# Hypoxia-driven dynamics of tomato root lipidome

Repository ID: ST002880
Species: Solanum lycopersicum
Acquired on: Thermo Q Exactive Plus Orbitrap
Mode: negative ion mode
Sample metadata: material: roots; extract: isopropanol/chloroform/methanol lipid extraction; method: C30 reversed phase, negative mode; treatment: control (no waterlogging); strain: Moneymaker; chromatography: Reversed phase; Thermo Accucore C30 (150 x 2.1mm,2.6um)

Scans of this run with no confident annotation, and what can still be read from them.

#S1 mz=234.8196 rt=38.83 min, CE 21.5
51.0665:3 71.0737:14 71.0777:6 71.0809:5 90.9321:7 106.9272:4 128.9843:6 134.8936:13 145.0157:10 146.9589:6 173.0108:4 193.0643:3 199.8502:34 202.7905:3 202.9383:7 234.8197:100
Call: Likely inorganic or metal-containing ion. This scan alone may not settle the call. The spectrum may be mixed.

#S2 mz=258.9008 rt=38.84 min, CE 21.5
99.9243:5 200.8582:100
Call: Likely inorganic or metal-containing ion. This scan alone may not settle the call.

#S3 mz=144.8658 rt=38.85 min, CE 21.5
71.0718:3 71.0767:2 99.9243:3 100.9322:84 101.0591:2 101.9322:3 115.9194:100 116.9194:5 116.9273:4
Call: Likely inorganic or metal-containing ion. The spectrum may be mixed.
